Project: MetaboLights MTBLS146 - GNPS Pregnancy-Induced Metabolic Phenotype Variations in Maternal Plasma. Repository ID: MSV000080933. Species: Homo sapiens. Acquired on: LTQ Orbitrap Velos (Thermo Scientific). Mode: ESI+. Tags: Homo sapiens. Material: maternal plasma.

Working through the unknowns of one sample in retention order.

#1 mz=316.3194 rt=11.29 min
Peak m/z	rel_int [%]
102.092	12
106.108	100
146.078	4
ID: Ion formula probably C19H42NO2+. This scan alone may not settle the call. Some main peaks are unassigned, so the spectrum may be mixed.

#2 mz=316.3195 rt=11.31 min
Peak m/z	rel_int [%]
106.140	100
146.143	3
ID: Ion formula probably C19H42NO2+. This scan alone may not settle the call. Some main peaks are unassigned, so the spectrum may be mixed.

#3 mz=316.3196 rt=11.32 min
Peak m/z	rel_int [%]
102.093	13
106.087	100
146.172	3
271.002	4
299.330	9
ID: Ion formula probably C19H42NO2+.

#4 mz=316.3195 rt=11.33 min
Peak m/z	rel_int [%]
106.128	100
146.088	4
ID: Ion formula probably C19H42NO2+. This scan alone may not settle the call. Some main peaks are unassigned, so the spectrum may be mixed.

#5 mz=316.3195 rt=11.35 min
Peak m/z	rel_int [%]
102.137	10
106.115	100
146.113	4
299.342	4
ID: Ion formula probably C19H42NO2+. This scan alone may not settle the call. Some main peaks are unassigned, so the spectrum may be mixed.

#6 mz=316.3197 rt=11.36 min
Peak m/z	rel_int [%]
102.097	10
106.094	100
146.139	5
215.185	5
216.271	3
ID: Ion formula probably C19H42NO2+. This scan alone may not settle the call. Some main peaks are unassigned, so the spectrum may be mixed.

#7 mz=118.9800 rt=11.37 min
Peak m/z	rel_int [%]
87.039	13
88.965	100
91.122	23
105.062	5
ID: Reads as inorganic or metal-containing ion. This scan alone may not settle the call.

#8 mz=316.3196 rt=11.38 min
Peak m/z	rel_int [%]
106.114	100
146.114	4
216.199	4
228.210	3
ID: Ion formula probably C19H42NO2+. This scan alone may not settle the call. Some main peaks are unassigned, so the spectrum may be mixed.

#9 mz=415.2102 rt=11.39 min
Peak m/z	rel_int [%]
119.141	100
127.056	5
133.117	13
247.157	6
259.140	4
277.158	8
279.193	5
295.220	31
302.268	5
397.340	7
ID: Ion formula probably C22H32NaO6+. This scan alone may not settle the call. Some main peaks are unassigned, so the spectrum may be mixed.

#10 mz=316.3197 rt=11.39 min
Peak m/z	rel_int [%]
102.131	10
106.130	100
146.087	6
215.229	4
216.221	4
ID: Ion formula probably C19H42NO2+. This scan alone may not settle the call. Some main peaks are unassigned, so the spectrum may be mixed.

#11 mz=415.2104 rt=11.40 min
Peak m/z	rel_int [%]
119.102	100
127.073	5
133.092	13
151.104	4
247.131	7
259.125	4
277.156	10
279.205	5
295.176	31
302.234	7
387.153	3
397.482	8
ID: Ion formula probably C22H32NaO6+. This scan alone may not settle the call. Some main peaks are unassigned, so the spectrum may be mixed.

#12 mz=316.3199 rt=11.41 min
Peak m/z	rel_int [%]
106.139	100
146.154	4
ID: Ion formula probably C19H42NO2+. This scan alone may not settle the call. Some main peaks are unassigned, so the spectrum may be mixed.

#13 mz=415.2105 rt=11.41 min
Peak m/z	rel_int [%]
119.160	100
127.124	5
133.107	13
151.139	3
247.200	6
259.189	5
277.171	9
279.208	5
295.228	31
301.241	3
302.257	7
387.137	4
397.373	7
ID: Ion formula probably C22H32NaO6+. This scan alone may not settle the call. Some main peaks are unassigned, so the spectrum may be mixed.

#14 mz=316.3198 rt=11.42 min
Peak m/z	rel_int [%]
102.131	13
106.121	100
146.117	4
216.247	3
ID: Ion formula probably C19H42NO2+. This scan alone may not settle the call. Some main peaks are unassigned, so the spectrum may be mixed.

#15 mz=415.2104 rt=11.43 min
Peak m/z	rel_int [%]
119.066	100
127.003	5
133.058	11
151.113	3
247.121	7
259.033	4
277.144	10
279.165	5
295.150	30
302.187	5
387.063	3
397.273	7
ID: Ion formula probably C22H32NaO6+. This scan alone may not settle the call. Some main peaks are unassigned, so the spectrum may be mixed.

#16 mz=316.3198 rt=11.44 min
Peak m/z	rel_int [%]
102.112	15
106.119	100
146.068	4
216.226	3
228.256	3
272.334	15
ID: Ion formula probably C19H42NO2+. This scan alone may not settle the call. Some main peaks are unassigned, so the spectrum may be mixed.

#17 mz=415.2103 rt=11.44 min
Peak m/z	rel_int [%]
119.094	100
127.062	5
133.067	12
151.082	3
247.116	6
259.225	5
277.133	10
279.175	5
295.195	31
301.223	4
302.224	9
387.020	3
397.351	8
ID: Ion formula probably C24H31O6+. This scan alone may not settle the call. Some main peaks are unassigned, so the spectrum may be mixed.

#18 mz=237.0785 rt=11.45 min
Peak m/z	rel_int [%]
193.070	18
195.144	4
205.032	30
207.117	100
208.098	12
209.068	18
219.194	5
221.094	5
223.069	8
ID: Reads as siloxane background ion. This scan alone may not settle the call.

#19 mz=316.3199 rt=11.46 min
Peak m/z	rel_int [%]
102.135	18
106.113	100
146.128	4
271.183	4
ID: Ion formula probably C19H42NO2+. This scan alone may not settle the call. Some main peaks are unassigned, so the spectrum may be mixed.

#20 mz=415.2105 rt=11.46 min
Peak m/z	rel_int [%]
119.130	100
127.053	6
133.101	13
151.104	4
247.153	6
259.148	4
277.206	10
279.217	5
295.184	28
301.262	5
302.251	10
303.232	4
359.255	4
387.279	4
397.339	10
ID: Ion formula probably C24H31O6+. This scan alone may not settle the call. Some main peaks are unassigned, so the spectrum may be mixed.

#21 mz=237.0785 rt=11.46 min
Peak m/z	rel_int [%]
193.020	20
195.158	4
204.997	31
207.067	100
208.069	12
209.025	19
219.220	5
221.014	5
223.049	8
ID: Reads as siloxane background ion. This scan alone may not settle the call.

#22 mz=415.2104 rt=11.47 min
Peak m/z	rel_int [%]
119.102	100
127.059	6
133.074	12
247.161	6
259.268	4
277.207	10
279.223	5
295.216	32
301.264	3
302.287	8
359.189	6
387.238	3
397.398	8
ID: Ion formula probably C24H31O6+. This scan alone may not settle the call. Some main peaks are unassigned, so the spectrum may be mixed.
